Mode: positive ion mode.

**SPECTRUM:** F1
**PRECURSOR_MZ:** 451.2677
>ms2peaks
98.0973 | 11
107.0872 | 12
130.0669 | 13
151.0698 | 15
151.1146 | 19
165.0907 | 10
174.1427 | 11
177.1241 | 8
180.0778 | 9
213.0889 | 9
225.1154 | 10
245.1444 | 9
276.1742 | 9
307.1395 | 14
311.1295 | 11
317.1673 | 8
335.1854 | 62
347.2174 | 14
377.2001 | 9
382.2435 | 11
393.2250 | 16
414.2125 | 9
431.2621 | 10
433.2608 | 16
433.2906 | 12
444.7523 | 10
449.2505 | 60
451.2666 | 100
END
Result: Neutral losses: HF to 431.2621. Fragments with one fitting formula: 98.0973 C6H12N+. RT = 4.0 min

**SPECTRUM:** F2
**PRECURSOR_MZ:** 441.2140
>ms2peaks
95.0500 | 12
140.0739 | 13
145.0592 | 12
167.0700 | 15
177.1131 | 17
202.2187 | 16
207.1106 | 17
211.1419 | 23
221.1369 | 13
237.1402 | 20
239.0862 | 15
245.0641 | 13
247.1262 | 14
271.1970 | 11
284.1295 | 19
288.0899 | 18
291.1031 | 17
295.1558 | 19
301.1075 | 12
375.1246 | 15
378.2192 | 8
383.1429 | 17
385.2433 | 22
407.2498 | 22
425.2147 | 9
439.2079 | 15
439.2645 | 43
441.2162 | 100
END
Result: Neutral losses: C6H10O4 to 295.1558. Fragments with one fitting formula: 145.0592 C5H9N2O3+, 95.0500 C6H7O+. RT = 4.1 min

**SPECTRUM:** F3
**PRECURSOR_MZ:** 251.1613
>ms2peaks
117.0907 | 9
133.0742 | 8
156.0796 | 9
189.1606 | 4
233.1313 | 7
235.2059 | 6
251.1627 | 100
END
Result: The ion is C13H24NaO3+. This scan alone may not settle the call. RT = 3.9 min

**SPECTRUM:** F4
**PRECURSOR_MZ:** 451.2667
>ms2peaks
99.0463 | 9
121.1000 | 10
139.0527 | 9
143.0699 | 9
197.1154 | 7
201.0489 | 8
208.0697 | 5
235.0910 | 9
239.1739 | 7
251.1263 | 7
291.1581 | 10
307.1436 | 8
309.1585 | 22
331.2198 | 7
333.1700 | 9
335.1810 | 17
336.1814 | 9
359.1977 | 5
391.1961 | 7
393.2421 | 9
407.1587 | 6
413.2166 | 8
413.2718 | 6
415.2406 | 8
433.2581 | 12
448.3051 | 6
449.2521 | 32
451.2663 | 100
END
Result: Tentative composition C23H40NaO7+. This spectrum alone may not be enough to confirm it. RT = 4.1 min

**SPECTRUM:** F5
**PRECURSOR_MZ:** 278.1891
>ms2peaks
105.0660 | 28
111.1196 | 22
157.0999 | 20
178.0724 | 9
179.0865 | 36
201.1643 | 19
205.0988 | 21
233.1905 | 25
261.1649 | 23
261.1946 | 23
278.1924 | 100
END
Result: The ion is C20H24N+. RT = 4.1 min

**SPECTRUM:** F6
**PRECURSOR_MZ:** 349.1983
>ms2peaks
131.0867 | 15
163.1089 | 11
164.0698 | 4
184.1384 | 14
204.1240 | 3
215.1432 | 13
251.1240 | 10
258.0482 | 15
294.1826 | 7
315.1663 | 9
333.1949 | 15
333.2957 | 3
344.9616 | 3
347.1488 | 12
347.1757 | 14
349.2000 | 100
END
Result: Tentative composition C20H29O5+. This scan alone may not settle the call. RT = 4.1 min

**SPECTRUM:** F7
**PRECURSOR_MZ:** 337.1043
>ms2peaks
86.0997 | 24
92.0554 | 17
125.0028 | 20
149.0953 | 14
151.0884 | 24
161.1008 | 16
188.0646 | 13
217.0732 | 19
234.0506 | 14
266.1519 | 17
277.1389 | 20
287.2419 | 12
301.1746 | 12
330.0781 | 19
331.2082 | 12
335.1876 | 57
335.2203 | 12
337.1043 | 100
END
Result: Tentative composition C18H18NaO5+. This ion alone may not settle the call. Much of the strong signal is not assigned to this ion. RT = 3.7 min

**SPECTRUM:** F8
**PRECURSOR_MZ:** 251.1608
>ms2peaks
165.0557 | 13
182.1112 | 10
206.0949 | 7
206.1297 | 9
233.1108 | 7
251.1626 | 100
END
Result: The ion is C13H24NaO3+. This scan alone may not settle the call. RT = 3.9 min

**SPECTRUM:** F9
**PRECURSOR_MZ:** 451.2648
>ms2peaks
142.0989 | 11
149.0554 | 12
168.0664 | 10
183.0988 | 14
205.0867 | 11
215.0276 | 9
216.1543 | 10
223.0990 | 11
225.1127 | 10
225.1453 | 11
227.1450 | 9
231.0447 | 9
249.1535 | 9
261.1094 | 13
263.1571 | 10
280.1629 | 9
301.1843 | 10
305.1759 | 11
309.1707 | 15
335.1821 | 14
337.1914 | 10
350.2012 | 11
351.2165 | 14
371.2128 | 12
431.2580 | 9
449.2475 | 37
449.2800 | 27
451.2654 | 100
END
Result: Neutral losses: HF to 431.2580. RT = 4.0 min

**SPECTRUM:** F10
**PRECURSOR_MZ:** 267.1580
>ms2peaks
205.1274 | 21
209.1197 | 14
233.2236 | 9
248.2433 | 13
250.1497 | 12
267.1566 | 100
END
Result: Tentative composition C15H23O4+. This scan alone may not settle the call. RT = 3.7 min

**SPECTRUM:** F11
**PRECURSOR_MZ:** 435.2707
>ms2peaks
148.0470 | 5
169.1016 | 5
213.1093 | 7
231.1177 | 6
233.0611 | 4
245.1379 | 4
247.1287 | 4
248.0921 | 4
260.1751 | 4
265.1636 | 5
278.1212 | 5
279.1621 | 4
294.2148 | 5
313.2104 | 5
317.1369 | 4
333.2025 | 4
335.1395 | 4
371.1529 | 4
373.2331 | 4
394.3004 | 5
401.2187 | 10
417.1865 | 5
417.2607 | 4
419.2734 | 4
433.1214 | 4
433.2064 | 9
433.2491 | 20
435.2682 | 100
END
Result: Neutral losses: H2O to 417.2607. Fragments with one fitting formula: 169.1016 C13H13+. RT = 4.1 min

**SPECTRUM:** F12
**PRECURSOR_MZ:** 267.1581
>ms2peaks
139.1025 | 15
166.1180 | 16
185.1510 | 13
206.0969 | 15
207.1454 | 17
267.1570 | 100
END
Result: Tentative composition C15H23O4+. This scan alone may not settle the call. RT = 3.8 min

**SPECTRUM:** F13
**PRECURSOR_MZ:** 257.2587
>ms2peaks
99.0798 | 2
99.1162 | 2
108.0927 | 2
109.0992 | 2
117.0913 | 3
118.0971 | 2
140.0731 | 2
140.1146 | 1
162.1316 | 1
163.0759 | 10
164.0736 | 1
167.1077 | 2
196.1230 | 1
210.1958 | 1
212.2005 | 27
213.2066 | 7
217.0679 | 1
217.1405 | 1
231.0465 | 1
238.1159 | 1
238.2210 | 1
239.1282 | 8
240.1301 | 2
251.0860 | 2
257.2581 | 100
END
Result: The ion is C15H33N2O+. This scan alone may not settle the call. RT = 4.1 min

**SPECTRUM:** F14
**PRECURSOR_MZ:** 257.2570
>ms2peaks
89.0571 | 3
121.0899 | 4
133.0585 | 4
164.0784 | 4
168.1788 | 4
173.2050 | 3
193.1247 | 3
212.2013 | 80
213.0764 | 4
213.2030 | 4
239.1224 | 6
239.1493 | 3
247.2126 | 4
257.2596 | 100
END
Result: [M+H]+ of C15H32N2O; best candidate, uncertain: N-[3-(dimethylamino)propyl]decanamide, CCCCCCCCCC(=O)NCCCN(C)C. This scan alone may not settle the call. Confidence 0.70. RT = 4.2 min.
Ranked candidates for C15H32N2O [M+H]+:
  N-[3-(dimethylamino)propyl]decanamide, CCCCCCCCCC(=O)NCCCN(C)C, p=0.70
  other, p=0.30
Fragment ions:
  212.2013: C13H26NO+ loss of C2H7N
  257.2596: C15H33N2O+ (precursor)

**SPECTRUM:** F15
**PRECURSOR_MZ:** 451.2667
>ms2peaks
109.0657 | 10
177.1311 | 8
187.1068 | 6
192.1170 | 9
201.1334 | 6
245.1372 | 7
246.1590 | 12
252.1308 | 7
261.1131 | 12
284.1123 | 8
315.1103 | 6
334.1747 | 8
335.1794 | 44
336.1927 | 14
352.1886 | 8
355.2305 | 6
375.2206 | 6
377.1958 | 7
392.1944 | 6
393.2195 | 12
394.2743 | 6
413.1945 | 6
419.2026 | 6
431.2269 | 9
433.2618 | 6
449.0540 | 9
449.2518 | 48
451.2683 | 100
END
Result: Neutral losses: C3H9N to 392.1944. Fragments with one fitting formula: 109.0657 C7H9O+. RT = 4.0 min

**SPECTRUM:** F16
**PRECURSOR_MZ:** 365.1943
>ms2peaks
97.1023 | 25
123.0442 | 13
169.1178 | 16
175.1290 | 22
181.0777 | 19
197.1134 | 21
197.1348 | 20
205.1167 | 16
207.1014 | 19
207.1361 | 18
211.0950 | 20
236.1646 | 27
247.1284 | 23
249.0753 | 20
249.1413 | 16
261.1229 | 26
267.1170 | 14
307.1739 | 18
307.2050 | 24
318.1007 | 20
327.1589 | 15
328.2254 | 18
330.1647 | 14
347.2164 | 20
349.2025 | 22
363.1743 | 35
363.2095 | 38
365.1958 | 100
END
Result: Tentative composition C20H29O6+. This scan alone may not settle the call. Much of the strong signal is not assigned to this ion. RT = 3.7 min

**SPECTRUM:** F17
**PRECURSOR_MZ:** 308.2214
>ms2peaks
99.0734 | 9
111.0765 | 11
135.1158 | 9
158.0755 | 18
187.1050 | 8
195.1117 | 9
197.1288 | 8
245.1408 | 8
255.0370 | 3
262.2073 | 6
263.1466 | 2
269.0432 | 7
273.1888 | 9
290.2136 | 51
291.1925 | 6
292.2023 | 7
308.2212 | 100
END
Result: Tentative composition C18H30NO3+. RT = 3.8 min

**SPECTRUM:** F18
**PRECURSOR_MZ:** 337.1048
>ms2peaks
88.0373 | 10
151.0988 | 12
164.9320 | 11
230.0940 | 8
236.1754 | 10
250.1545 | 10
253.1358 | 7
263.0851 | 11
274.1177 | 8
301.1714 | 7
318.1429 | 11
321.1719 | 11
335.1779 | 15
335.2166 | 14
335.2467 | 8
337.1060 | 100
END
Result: Tentative composition C18H18NaO5+. This ion alone may not settle the call. RT = 3.8 min

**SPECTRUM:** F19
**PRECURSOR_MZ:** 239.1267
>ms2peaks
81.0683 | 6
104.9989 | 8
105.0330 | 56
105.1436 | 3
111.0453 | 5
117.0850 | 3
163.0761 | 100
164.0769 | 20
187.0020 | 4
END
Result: Ion C13H19O4+, likely [M+H]+ of C13H18O4; structure open. Class: Benzene and substituted derivatives. This scan alone may not settle the call. Confidence 0.93. RT = 4.1 min.
Ranked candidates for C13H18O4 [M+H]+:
  1-(2-hydroxypropoxy)propan-2-yl benzoate, CC(O)COCC(C)OC(=O)c1ccccc1, p=0.17
  1-(1-hydroxypropan-2-yloxy)propan-2-yl benzoate, CC(CO)OCC(C)OC(=O)c1ccccc1, p=0.08
  2-(2-hydroxypropoxy)propyl benzoate, CC(O)COC(C)COC(=O)c1ccccc1, p=0.08
  3-(3-hydroxypropoxy)propyl benzoate, O=C(OCCCOCCCO)c1ccccc1, p=0.05
  2-(1-hydroxypropan-2-yloxy)propyl benzoate, CC(CO)OC(C)COC(=O)c1ccccc1, p=0.04
  other, p=0.58
Fragment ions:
  105.0330: C7H5O+
  163.0761: C10H11O2+ loss of C3H8O2

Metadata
Organism: Homo sapiens
Mass spectrometer: maXis
Preparation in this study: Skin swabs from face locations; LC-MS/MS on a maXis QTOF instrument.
Treatment: Colgate facial cleanser
Material: facial skin swab
Time: day 14, 0 hours after use
Data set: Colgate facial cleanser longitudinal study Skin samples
Tags: Facial cleanser, skin, temporal
